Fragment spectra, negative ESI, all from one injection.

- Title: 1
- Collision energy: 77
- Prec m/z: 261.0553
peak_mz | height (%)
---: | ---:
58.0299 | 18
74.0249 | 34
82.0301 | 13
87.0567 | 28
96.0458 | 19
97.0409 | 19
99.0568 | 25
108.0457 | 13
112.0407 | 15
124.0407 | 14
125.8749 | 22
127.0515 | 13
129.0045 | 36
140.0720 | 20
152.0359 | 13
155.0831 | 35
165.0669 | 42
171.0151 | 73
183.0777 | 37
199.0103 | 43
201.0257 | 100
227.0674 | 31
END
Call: Ion formula C9H13N2O5S-; adduct and structure open. Class: Carboxylic acids and derivatives. tR 267 s.
Peaks: 58.0299 = C2H4NO- | 74.0249 = C2H4NO2- | 82.0301 = C4H4NO- | 87.0567 = C3H7N2O- | 96.0458 = C5H6NO- | 97.0409 = C4H5N2O- | 99.0568 = C4H7N2O- | 108.0457 = C6H6NO- | 112.0407 = C5H6NO2- | 124.0407 = C6H6NO2- | 127.0515 = C5H7N2O2- | 140.0720 = C7H10NO2- | 152.0359 = C7H6NO3- | 155.0831 = C7H11N2O2- | 165.0669 = C8H9N2O2- (loss of CH4O3S) | 183.0777 = C8H11N2O3- (loss of CH2O2S) | 227.0674 = C9H11N2O5- (loss of H2S)

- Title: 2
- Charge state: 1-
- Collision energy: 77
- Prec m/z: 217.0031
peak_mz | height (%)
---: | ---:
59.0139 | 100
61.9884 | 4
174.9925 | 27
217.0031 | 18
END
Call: Neutral losses: C2H2O to 174.9925. By mass alone: 59.0139 C2H3O2-. Tentative formulas, best first: C4H11O6P2- 0.12. tR 262 s.

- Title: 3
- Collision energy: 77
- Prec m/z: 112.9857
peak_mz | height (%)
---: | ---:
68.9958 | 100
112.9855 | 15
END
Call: Likely Trifluoroacetic acid, O=C(O)C(F)(F)F (C2HF3O2, [M-H]-). Class: Carboxylic acids and derivatives. tR 261 s.
Chance of each structure for C2HF3O2 [M-H]-: Trifluoroacetic acid, O=C(O)C(F)(F)F: 82% | none of these: 18%
Peaks: 68.9958 = CF3- (loss of CO2) | 112.9855 = C2F3O2- precursor

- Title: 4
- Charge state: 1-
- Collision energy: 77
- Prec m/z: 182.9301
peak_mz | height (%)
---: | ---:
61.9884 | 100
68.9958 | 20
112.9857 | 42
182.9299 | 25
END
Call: Likely inorganic or metal-containing ion. The spectrum may be mixed. tR 264 s.

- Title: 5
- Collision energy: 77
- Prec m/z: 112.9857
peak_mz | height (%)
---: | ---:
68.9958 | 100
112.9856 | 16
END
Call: Likely Trifluoroacetic acid, O=C(O)C(F)(F)F (C2HF3O2, [M-H]-). Class: Carboxylic acids and derivatives. tR 265 s.
Chance of each structure for C2HF3O2 [M-H]-: Trifluoroacetic acid, O=C(O)C(F)(F)F: 82% | none of these: 18%
Peaks: 68.9958 = CF3- (loss of CO2) | 112.9856 = C2F3O2- precursor

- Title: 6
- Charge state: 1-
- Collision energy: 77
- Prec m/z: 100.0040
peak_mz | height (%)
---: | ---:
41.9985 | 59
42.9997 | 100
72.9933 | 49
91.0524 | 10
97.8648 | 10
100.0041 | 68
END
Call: C3H2NO3-; most likely C3H3NO3 as [M-H]-. No structure assigned. The spectrum may be mixed. tR 263 s.
Chance of each structure for C3H3NO3 [M-H]-: 4-hydroxy-2H-1,2-oxazol-5-one, O=c1o[nH]cc1O: 12% | 2,4-Oxazolidinedione, O=C1COC(=O)N1: 11% | 2-cyano-2-hydroxyacetic acid, N#CC(O)C(=O)O (in silico): 5% | 1,3-oxazole-4,5-diol, Oc1ncoc1O: 4% | 3-oxoaziridine-2-carboxylic acid, O=C(O)C1NC1=O: 4% | none of these: 64%
Peaks: 41.9985 = CNO- (loss of C2H2O2) | 72.9933 = C2HO3- (loss of HCN) | 100.0041 = C3H2NO3- precursor

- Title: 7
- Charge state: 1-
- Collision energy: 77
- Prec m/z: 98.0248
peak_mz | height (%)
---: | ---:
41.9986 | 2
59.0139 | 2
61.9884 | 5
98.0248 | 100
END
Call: Ion formula C4H4NO2-; adduct and structure open. tR 262 s.

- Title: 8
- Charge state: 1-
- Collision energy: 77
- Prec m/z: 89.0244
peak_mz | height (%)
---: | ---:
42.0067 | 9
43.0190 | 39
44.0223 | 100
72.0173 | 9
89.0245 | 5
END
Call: Ion formula C3H5O3-; adduct and structure open. Some main peaks are unassigned, so the spectrum may be mixed. tR 267 s.

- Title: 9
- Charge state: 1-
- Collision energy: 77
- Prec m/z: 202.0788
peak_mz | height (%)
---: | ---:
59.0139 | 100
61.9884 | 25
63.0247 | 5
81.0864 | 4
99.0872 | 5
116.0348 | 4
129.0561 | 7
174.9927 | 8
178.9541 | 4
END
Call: No confident match or formula. tR 260 s.

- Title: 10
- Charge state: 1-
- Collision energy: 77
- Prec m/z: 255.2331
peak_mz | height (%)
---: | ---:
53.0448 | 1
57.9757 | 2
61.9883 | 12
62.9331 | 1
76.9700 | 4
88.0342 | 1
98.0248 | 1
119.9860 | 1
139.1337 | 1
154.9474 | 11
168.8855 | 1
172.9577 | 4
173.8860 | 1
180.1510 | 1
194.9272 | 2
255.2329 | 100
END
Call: Ion formula C16H31O2-; adduct and structure open. tR 262 s.

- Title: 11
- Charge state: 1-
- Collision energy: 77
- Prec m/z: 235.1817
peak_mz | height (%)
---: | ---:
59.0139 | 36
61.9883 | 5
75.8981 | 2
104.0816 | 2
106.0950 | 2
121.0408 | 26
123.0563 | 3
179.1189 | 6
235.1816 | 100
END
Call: Neutral losses: C4H8 to 179.1189. By mass alone: 123.0563 C6H7N2O-. tR 261 s.

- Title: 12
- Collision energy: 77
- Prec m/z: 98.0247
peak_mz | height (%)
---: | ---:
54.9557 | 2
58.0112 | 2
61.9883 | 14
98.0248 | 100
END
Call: Ion formula C4H4NO2-; adduct and structure open. tR 268 s.

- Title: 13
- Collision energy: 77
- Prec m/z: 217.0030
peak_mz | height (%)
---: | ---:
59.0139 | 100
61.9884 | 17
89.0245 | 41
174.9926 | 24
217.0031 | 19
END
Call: Neutral losses: C2H2O to 174.9926. By mass alone: 89.0245 C3H5O3-, 59.0139 C2H3O2-. Often a marker: 89.0245 (lactate); isomers are possible. tR 267 s.

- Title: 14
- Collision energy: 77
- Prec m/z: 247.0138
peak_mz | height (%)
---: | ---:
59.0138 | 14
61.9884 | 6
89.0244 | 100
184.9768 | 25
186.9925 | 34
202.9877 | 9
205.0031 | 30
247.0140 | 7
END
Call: Neutral losses: C2H2O to 205.0031, C2H4O2 to 186.9925. By mass alone: 89.0244 C3H5O3-, 59.0138 C2H3O2-. Often a marker: 89.0244 (lactate); isomers are possible. tR 266 s.

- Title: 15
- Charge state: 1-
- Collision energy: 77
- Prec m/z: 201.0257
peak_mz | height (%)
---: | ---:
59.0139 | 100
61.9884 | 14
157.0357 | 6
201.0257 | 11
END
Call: Tentative formulas, best first: C5H13O4S2- 0.12. tR 258 s.

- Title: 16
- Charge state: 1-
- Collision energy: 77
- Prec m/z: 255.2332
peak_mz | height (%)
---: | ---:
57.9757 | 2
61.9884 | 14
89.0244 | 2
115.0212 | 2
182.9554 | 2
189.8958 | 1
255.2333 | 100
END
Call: Ion formula C16H31O2-; adduct and structure open. This scan alone may not settle the call. tR 267 s.

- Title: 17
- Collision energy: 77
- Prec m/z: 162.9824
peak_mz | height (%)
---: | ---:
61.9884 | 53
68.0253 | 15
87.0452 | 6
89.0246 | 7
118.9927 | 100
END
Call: Tentative composition C3F5O2-. tR 263 s.
Peaks: 118.9927 = C2F5- (loss of CO2)

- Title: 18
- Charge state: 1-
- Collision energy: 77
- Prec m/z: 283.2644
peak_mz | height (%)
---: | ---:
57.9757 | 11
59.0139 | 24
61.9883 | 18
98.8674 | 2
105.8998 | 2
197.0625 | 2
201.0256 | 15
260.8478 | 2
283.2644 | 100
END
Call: Tentative composition C18H35O2-. tR 259 s.

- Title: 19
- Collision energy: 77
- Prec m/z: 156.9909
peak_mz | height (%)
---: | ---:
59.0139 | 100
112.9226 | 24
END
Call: Neutral losses: H3PO4 to 59.0139. By mass alone: 59.0139 C2H3O2-. The spectrum may be mixed. tR 259 s.

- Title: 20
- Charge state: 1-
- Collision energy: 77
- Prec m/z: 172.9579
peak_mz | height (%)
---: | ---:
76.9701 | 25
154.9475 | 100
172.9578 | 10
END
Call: Likely inorganic or metal-containing ion. tR 260 s.

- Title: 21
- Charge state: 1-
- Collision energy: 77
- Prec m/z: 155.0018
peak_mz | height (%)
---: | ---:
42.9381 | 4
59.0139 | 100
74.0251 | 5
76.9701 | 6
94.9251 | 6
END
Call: Tentative composition C3H7O5S-. This scan alone may not settle the call. tR 263 s.
Peaks: 59.0139 = C2H3O2- (loss of CH4O3S) | 76.9701 = CHO2S- (loss of C2H6O3)

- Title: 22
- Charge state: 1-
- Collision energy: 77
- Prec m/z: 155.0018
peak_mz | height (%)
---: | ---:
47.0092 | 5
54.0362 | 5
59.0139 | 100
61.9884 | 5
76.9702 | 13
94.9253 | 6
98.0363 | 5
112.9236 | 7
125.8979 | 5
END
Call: Tentative composition C3H7O5S-. This scan alone may not settle the call. tR 258 s.
Peaks: 59.0139 = C2H3O2- (loss of CH4O3S) | 76.9702 = CHO2S- (loss of C2H6O3)

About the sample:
Organism: Mus musculus
Acquired on: Thermo orbitrap exploris 240
Preparation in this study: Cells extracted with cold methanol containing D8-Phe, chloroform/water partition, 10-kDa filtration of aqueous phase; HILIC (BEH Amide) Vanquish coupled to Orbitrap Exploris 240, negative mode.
Material: differentiated brown adipocytes
Genotype: MBC knockout
Time: 2 h
Treatment: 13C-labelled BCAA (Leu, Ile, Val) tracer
Sample metadata: Cell
Data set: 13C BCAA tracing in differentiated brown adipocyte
